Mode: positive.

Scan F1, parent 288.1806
288.1801	74	precursor
260.8558	7
142.0943	6
118.0862	51	C5H12NO2+
113.0596	58	C6H9O2+
82.1185	7
58.0656	100	C3H8N+
55.0184	24	C3H3O+
What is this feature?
Best ion formula, uncertain: C14H26NO5+. (p = 0.68). It comes off at 162 s.

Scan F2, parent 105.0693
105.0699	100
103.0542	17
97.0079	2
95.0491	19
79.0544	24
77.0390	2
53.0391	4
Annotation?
The ion is C8H9+. It comes off at 265 s.

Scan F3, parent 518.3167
389.4761	9
290.2878	8
147.1010	8	C7H15O3+
133.0858	39	C6H13O3+
103.0389	100	C4H7O3+
89.0597	55	C4H9O2+
87.0439	14	C4H7O2+
59.8984	7
59.0495	16	C3H7O+
Identity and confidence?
Likely formula C22H44O12 ([M+NH4]+, ion C22H48NO12+). Likely class: Carboxylic acids and derivatives. (p = 0.88). It comes off at 192 s.
Candidates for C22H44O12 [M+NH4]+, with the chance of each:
  20% CCOC(=O)COCCOCCOCCOCCOCCOCCOCCOCCOCCO (in silico)
  3% COC(=O)CCOCCOCCOCCOCCOCCOCCOCCOCCOCCO
  77% not listed

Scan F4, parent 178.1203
178.1226	100	precursor
119.0490	60	C8H7O+ (loss of C3H9N)
91.0542	17	C7H7+ (loss of C4H9NO)
58.0655	21	C3H8N+
What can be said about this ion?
Likely formula C11H15NO ([M+H]+, ion C11H16NO+). (p = 0.80). It comes off at 202 s.

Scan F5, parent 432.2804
415.2528	14	C18H39O10+ (loss of NH3)
177.1124	13	C8H17O4+ from *CCOCCOCCOCCO
133.0859	67	C6H13O3+ from *CCOCCOCCO
89.0597	100	C4H9O2+ from *CCOCCO
87.0441	6	C4H7O2+
Which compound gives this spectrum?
[M+NH4]+ of C18H38O10, probably Nonaethylene glycol, OCCOCCOCCOCCOCCOCCOCCOCCOCCO. (p = 0.88). It comes off at 159 s.
Candidates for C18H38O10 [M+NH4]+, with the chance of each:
  88% Nonaethylene glycol, OCCOCCOCCOCCOCCOCCOCCOCCOCCO
  12% not listed

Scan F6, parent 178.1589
178.1588	100	precursor
161.1321	2	C12H17+ (loss of NH3)
146.9839	1
133.1012	3	C10H13+ (loss of C2H7N)
122.0963	27	C8H12N+ (loss of C4H8)
121.1008	6	C9H13+ (loss of C3H7N)
119.0854	5	C9H11+ (loss of C3H9N)
119.0490	10
118.0184	1
105.0706	2	C8H9+ (loss of C4H11N)
91.0541	4	C7H7+ (loss of C5H13N)
58.0656	7	C3H8N+
57.8959	1
Annotation?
Likely formula C12H19N ([M+H]+, ion C12H20N+). (p = 0.81). It comes off at 168 s.

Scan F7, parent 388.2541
371.2262	19	C16H35O9+ (loss of NH3)
272.3329	5
177.1129	21	C8H17O4+ from *CCOCCOCCOCCO
133.0860	63	C6H13O3+ from *CCOCCOCCO
94.0374	5
89.0597	100	C4H9O2+ from *CCOCCO
Best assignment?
[M+NH4]+ of C16H34O9, probably Octaethylene glycol, OCCOCCOCCOCCOCCOCCOCCOCCO. Likely class: Organooxygen compounds. (p = 0.90). It comes off at 149 s.
Candidates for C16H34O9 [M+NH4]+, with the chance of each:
  90% Octaethylene glycol, OCCOCCOCCOCCOCCOCCOCCOCCO
  10% not listed

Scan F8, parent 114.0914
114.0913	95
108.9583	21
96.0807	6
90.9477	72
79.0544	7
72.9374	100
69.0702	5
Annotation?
Best ion formula, uncertain: C6H12NO+. Some main peaks are unassigned, so the spectrum may be mixed. It comes off at 53 s.

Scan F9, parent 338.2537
338.2537	100	precursor
140.1253	8
89.0598	16	C4H9O2+
59.0893	6
59.0495	11	C3H7O+
58.0656	38	C3H8N+
Identity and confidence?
Likely formula C16H35NO6 ([M+H]+, ion C16H36NO6+). (p = 0.73). It comes off at 163 s.
Candidates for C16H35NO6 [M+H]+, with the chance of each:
  7% COCCOCCCN(CCOCCOC)CCOCCOC (in silico)
  5% CCCOCCOCCOCCOCCOCCOCCNC
  88% not listed

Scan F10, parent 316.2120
316.2107	45	precursor
260.1496	5	C12H22NO5+ (loss of C4H8)
193.0600	5
180.9278	5
123.1169	23	C9H15+
102.0914	100	C5H12NO+
81.0703	6	C6H9+
68.9692	6
62.0606	6	C2H8NO+
Identity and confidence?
Likely formula C16H29NO5 ([M+H]+, ion C16H30NO5+). (p = 0.88). It comes off at 124 s.
Candidates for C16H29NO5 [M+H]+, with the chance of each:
  11% COC(=O)CCC(=O)OCCN1C(C)(C)CC(O)CC1(C)C
  3% CC1(C)CC(OC(=O)CCCC(=O)O)CC(C)(C)N1CCO (in silico)
  3% COC(=O)CCC(=O)OC1CC(C)(C)N(CCO)C(C)(C)C1 (in silico)
  83% not listed

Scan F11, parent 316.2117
316.2121	35	precursor
146.1174	47	C7H16NO2+
113.0595	11	C6H9O2+
86.0964	100	C5H12N+
55.0183	7	C3H3O+
Which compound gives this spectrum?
Likely formula C16H29NO5 ([M+H]+, ion C16H30NO5+). A better scan would help confirm this. (p = 0.84). It comes off at 183 s.
Candidates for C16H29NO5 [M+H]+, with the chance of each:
  8% CC(C)CC(NC(=O)CCCCCCCCC(=O)O)C(=O)O (in silico)
  4% CCC(C)C(NC(=O)CCCCCCCCC(=O)O)C(=O)O (in silico)
  88% not listed

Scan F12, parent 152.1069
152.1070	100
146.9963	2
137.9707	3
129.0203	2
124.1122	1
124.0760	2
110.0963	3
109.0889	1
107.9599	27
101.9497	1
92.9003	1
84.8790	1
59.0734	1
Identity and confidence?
Best ion formula, uncertain: C9H14NO+. It comes off at 20 s.

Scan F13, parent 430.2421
430.2425	22	precursor
242.1382	7	C12H20NO4+
216.1230	100	C10H18NO4+
159.0651	23	C7H11O4+ from *CCOC(=O)CCC(=O)OC
133.0862	5	C6H13O3+
123.1167	33	C9H15+
115.0389	13	C5H7O3+ from *C(=O)CCC(=O)OC
103.0756	11	C5H11O2+
102.0915	8	C5H12NO+
89.0598	11	C4H9O2+ from *CCC(=O)OC
84.0810	9	C5H10N+ tetrahydropyridinium (piperidine type)
83.0831	4
81.0702	12	C6H9+
79.0293	5
59.0495	7	C3H7O+
Which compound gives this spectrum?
[M+H]+ of C21H35NO8, probably COC(=O)CCC(=O)OCCN1C(C)(C)CC(OC(=O)CCC(=O)OC)CC1(C)C. (p = 0.75). It comes off at 188 s.
Candidates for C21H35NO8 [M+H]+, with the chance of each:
  75% COC(=O)CCC(=O)OCCN1C(C)(C)CC(OC(=O)CCC(=O)OC)CC1(C)C
  25% not listed

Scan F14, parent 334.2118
334.2126	85	precursor
249.1592	69	C14H21N2O2+ (loss of C4H7NO)
164.1069	100	C10H14NO+
86.0601	99	C4H8NO+
Which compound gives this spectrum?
Likely formula C18H27N3O3 ([M+H]+, ion C18H28N3O3+). (p = 0.82). It comes off at 148 s.

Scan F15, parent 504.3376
191.1285	6	C9H19O4+
177.1121	11	C8H17O4+
147.1016	9	C7H15O3+
133.0858	66	C6H13O3+
131.0702	5	C6H11O3+
107.0703	4	C4H11O3+
103.0754	6	C5H11O2+
89.0597	100	C4H9O2+
87.0439	13	C4H7O2+
59.0496	10	C3H7O+
Annotation?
Tentatively CCOCCOCCOCCOCCOCCOCCOCCOCCOCCOCCO (C22H46O11, [M+NH4]+). (p = 0.61). It comes off at 190 s.
Candidates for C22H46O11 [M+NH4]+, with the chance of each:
  61% CCOCCOCCOCCOCCOCCOCCOCCOCCOCCOCCO
  3% OCCOCCOCCOCCOCCCCOCCOCCOCCOCCOCCO
  36% not listed

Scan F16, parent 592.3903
177.1122	9	C8H17O4+
147.1012	5	C7H15O3+
133.0858	59	C6H13O3+
131.0708	6	C6H11O3+
89.0598	100	C4H9O2+
87.0441	13	C4H7O2+
59.0495	8	C3H7O+
What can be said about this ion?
Likely formula C26H54O13 ([M+NH4]+, ion C26H58NO13+). (p = 0.80). It comes off at 198 s.
Candidates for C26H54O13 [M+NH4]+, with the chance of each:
  16% CCOCCOCCOCCOCCOCCOCCOCCOCCOCCOCCOCCOCCO
  9% OCCOCCOCCOCCOCCOCCCCOCCOCCOCCOCCOCCOCCO
  75% not listed

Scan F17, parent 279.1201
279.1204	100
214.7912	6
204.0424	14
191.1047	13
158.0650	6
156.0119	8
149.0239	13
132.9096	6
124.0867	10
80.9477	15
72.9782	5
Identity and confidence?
Best ion formula, uncertain: C13H20NaO5+. This ion alone may not settle the call. It comes off at 183 s.

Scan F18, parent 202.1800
202.1800	100	precursor
102.0913	46	C5H12NO+
85.0649	4	C5H9O+
84.0608	2
62.0605	16	C2H8NO+
Annotation?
[M+H]+ of C11H23NO2, probably 4-Hydroxy-1-(2-hydroxyethyl)-2,2,6,6-tetramethylpiperidine, CC1(C)CC(O)CC(C)(C)N1CCO. Likely class: Piperidines. (p = 0.78). It comes off at 22 s.
Candidates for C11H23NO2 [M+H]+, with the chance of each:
  78% 4-Hydroxy-1-(2-hydroxyethyl)-2,2,6,6-tetramethylpiperidine, CC1(C)CC(O)CC(C)(C)N1CCO
  4% 1-(2-hydroxyethyl)-2,2,5,6-tetramethylpiperidin-4-ol, CC1C(O)CC(C)(C)N(CCO)C1C
  4% 1-(2-hydroxyethyl)-2,2,5,5-tetramethylpiperidin-4-ol, CC1(C)CN(CCO)C(C)(C)CC1O
  14% not listed

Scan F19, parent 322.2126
322.2125	100	precursor
237.1597	70	C13H21N2O2+ (loss of C4H7NO)
152.1069	41	C9H14NO+
98.0601	56	C5H8NO+
Best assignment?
Likely formula C17H27N3O3 ([M+H]+, ion C17H28N3O3+). (p = 0.73). It comes off at 150 s.

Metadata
Source given for the study: environmental samples
MS platform: Q Exactive
Material: permafrost soil
Method: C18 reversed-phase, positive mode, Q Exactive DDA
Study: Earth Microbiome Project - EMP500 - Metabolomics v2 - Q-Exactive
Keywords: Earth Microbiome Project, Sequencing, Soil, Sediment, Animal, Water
